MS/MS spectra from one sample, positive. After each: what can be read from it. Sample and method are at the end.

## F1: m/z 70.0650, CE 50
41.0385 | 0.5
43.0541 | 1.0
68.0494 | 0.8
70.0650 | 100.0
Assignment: The ion is C4H8N+. RT 15.1 min.
Annotated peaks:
- 70.0650: C4H8N+ precursor
- 43.0541: C3H7+ (loss of HCN)
- 41.0385: C3H5+ (loss of CH3N)

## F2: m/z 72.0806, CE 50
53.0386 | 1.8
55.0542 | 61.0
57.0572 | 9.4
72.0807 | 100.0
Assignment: The ion is C4H10N+. May be an in-source fragment. RT 15.1 min.
Annotated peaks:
- 72.0807: C4H10N+ precursor
- 55.0542: C4H7+ (loss of NH3)

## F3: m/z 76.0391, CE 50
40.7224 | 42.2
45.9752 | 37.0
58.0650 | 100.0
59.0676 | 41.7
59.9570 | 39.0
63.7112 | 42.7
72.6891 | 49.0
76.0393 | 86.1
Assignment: Ion formula probably C2H6NO2+. Much of the strong signal is not assigned to this ion. RT 15.1 min.

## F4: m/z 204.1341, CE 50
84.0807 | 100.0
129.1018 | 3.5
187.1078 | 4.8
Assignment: Tentatively lysylglycine, NCCCCC(N)C(=O)NCC(=O)O or a related isomer (C8H17N3O3, [M+H]+). Class: Carboxylic acids and derivatives. RT 15.1 min.
Annotated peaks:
- 187.1078: C8H15N2O3+ (loss of NH3)
- 84.0807: C5H10N+
Structure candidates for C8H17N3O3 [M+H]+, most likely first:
- lysylglycine, NCCCCC(N)C(=O)NCC(=O)O: 0.67
- other: 0.33

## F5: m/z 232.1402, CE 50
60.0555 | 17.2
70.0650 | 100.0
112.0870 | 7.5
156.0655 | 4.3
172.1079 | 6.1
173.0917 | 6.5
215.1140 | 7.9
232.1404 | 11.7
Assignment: Tentatively Arginylglycine, N=C(N)NCCCC(N)C(=O)NCC(=O)O or a related isomer (C8H17N5O3, [M+H]+). Class: Carboxylic acids and derivatives. RT 15.1 min.
Annotated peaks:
- 232.1404: C8H18N5O3+ precursor
- 215.1140: C8H15N4O3+ (loss of NH3)
- 173.0917: C7H13N2O3+ (loss of CH5N3)
- 172.1079: C7H14N3O2+ (loss of CH4N2O)
- 112.0870: C5H10N3+
- 70.0650: C4H8N+
Structure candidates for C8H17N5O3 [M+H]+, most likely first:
- Arginylglycine, N=C(N)NCCCC(N)C(=O)NCC(=O)O: 0.64
- other: 0.36

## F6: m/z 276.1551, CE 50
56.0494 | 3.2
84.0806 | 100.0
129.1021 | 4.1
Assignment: Tentatively lysylglutamic acid, NCCCCC(N)C(=O)NC(CCC(=O)O)C(=O)O or a related isomer (C11H21N3O5, [M+H]+). Class: Carboxylic acids and derivatives. RT 15.1 min.
Annotated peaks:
- 129.1021: C6H13N2O+
- 84.0806: C5H10N+
Structure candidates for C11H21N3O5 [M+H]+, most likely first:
- lysylglutamic acid, NCCCCC(N)C(=O)NC(CCC(=O)O)C(=O)O: 0.54
- gamma-Glutamyllysine, NCCCCC(NC(=O)CCC(N)C(=O)O)C(=O)O: 0.03
- other: 0.43

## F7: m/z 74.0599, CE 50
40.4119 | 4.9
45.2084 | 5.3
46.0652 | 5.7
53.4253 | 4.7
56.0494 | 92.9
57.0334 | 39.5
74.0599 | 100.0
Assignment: Likely formula C3H7NO ([M+H]+, ion C3H8NO+). RT 15.1 min.
Annotated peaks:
- 74.0599: C3H8NO+ precursor
- 57.0334: C3H5O+ (loss of NH3)
- 56.0494: C3H6N+ (loss of H2O)
- 46.0652: C2H8N+ (loss of CO)
Structure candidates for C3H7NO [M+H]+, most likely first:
- Aminoacetone, CC(=O)CN: 0.39
- Propanamide, CCC(N)=O: 0.09
- 2-aminoprop-2-en-1-ol, C=C(N)CO: 0.03
- other: 0.49

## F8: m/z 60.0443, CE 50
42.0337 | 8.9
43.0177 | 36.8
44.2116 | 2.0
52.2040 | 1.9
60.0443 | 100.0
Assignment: Tentatively Acetamide, CC(N)=O or a related isomer (C2H5NO, [M+H]+). Class: Carboximidic acids and derivatives. RT 15.1 min.
Annotated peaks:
- 60.0443: C2H6NO+ precursor
- 43.0177: C2H3O+ (loss of NH3)
- 42.0337: C2H4N+ (loss of H2O)
Structure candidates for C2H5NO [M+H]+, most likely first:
- Acetamide, CC(N)=O: 0.48
- other: 0.52

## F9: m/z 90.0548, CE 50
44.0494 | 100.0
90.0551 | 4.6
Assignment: Likely formula C3H7NO2 ([M+H]+, ion C3H8NO2+). RT 15.1 min.
Annotated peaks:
- 90.0551: C3H8NO2+ precursor
- 44.0494: C2H6N+ (loss of CH2O2)
Structure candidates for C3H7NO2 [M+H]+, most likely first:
- Alanine, CC(N)C(=O)O: 0.30
- other: 0.70

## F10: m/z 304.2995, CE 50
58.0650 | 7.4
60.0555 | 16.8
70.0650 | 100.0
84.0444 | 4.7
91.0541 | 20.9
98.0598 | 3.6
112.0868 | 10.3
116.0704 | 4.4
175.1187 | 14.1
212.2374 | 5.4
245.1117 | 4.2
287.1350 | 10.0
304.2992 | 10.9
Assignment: Tentatively Benzododecinium, CCCCCCCCCCCC[N+](C)(C)Cc1ccccc1 or a related isomer (C21H38N, [M]+). The spectrum may be mixed. RT 15.1 min.
Annotated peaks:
- 304.2992: C21H38N+ precursor
- 212.2374: C14H30N+ (loss of C7H8)
- 91.0541: C7H7+
- 70.0650: C4H8N+
- 58.0650: C3H8N+
Structure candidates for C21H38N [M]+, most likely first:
- Benzododecinium, CCCCCCCCCCCC[N+](C)(C)Cc1ccccc1: 0.68
- other: 0.32

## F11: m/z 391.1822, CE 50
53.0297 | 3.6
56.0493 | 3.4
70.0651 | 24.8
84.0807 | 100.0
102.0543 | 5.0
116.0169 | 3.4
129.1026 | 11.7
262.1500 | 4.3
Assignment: Tentatively Lys-Glu-Asp, NCCCCC(N)C(=O)NC(CCC(=O)O)C(=O)NC(CC(=O)O)C(=O)O or a related isomer (C15H26N4O8, [M+H]+). RT 15.1 min.
Annotated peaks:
- 129.1026: C6H13N2O+
- 102.0543: C4H8NO2+
- 84.0807: C5H10N+
- 70.0651: C4H8N+
Structure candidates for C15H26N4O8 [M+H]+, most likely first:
- Lys-Asp-Glu, NCCCCC(N)C(=O)NC(CC(=O)O)C(=O)NC(CCC(=O)O)C(=O)O: 0.14
- Lys-Glu-Asp, NCCCCC(N)C(=O)NC(CCC(=O)O)C(=O)NC(CC(=O)O)C(=O)O: 0.06
- other: 0.80

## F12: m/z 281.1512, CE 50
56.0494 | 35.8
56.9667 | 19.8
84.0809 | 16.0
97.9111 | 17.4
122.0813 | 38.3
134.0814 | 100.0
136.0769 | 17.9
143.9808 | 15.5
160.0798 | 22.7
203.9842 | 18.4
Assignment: Fragments with one fitting formula: 134.0814 C5H12NO3+, 122.0813 C4H12NO3+, 84.0809 C5H10N+, 56.0494 C3H6N+. Often a marker: 84.0809 (lysine or pipecolate immonium); isomers are possible. No confident formula. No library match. RT 15.2 min.

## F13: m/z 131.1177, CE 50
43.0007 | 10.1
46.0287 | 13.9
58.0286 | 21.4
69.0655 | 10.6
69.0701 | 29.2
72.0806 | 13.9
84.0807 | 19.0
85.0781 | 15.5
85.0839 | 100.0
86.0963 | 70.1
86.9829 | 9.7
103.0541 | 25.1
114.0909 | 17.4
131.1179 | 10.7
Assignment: The ion is C6H15N2O+. Class: Carboxylic acids and derivatives. RT 15.2 min.
Annotated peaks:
- 131.1179: C6H15N2O+ precursor
- 114.0909: C6H12NO+ (loss of NH3)
- 86.0963: C5H12N+ (loss of CH3NO)
- 84.0807: C5H10N+ (loss of CH5NO)
- 72.0806: C4H10N+ (loss of C2H5NO)
- 69.0701: C5H9+ (loss of CH6N2O)
- 58.0286: C2H4NO+ (loss of C4H11N)
- 46.0287: CH4NO+ (loss of C5H11N)

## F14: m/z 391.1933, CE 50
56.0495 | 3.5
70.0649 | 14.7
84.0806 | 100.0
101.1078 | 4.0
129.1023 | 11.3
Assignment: Ion formula probably C14H27N6O7+. The spectrum may be mixed. RT 15.2 min.
Annotated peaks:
- 129.1023: C6H13N2O+
- 84.0806: C5H10N+
- 70.0649: C4H8N+

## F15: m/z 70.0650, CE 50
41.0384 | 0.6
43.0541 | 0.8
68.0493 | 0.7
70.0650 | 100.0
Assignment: The ion is C4H8N+. RT 15.2 min.
Annotated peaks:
- 70.0650: C4H8N+ precursor
- 43.0541: C3H7+ (loss of HCN)
- 41.0384: C3H5+ (loss of CH3N)

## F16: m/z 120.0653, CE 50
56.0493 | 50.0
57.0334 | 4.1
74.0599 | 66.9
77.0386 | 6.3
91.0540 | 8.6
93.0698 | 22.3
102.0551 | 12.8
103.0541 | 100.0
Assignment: The ion is C4H10NO3+. Class: Carboxylic acids and derivatives. RT 15.2 min.
Annotated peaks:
- 102.0551: C4H8NO2+ (loss of H2O)
- 74.0599: C3H8NO+ (loss of CH2O2)
- 57.0334: C3H5O+ (loss of CH5NO2)
- 56.0493: C3H6N+ (loss of CH2O2 + H2O)

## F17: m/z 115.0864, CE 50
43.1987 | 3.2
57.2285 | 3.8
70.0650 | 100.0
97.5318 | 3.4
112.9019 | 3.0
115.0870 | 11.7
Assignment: Likely formula C5H10N2O ([M+H]+, ion C5H11N2O+). Class: Carboxylic acids and derivatives. This scan alone may not settle the call. RT 15.2 min.
Annotated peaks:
- 115.0870: C5H11N2O+ precursor
- 70.0650: C4H8N+ (loss of CH3NO)
Structure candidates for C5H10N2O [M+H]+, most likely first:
- prolinamide, NC(=O)C1CCCN1: 0.29
- other: 0.71

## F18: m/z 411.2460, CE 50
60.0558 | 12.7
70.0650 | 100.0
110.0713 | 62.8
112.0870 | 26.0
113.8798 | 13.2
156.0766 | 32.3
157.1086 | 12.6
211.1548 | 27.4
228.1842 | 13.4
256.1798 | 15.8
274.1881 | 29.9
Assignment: Tentatively CC(C)C(NC(=O)C(N)CCCN=C(N)N)C(=O)NC(Cc1cnc[nH]1)C(=O)O or a related isomer (C17H30N8O4, [M+H]+). Class: Polypeptides. RT 15.2 min.
Annotated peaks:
- 211.1548: C10H19N4O+
- 157.1086: C6H13N4O+
- 156.0766: C6H10N3O2+
- 112.0870: C5H10N3+
- 110.0713: C5H8N3+
- 70.0650: C4H8N+
Structure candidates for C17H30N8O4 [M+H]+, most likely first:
- CC(C)C(NC(=O)C(N)CCCN=C(N)N)C(=O)NC(Cc1cnc[nH]1)C(=O)O: 0.66
- other: 0.34

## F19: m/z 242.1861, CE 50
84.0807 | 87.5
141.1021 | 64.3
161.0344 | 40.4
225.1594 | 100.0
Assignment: Likely formula C12H23N3O2 ([M+H]+, ion C12H24N3O2+). RT 15.2 min.
Annotated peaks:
- 225.1594: C12H21N2O2+ (loss of NH3)
- 141.1021: C7H13N2O+
- 84.0807: C5H10N+

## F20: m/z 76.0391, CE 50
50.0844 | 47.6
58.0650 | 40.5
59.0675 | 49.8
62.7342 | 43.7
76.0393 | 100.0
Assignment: Ion formula probably C2H6NO2+. Much of the strong signal is not assigned to this ion. RT 15.2 min.

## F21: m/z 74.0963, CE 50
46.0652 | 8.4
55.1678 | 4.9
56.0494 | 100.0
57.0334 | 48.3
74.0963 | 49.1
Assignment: Ion formula probably C4H12N+. The spectrum may be mixed. RT 15.2 min.

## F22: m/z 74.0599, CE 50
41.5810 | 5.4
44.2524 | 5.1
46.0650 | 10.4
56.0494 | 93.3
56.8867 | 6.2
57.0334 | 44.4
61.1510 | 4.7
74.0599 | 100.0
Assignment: The ion is C3H8NO+. May be an in-source fragment. RT 15.2 min.
Annotated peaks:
- 74.0599: C3H8NO+ precursor
- 57.0334: C3H5O+ (loss of NH3)
- 56.0494: C3H6N+ (loss of H2O)
- 46.0650: C2H8N+ (loss of CO)

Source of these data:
Instrument: Thermo Orbitrap Exploris 240
Run type: pooled QC
This injection: material: Bacterial cells
Data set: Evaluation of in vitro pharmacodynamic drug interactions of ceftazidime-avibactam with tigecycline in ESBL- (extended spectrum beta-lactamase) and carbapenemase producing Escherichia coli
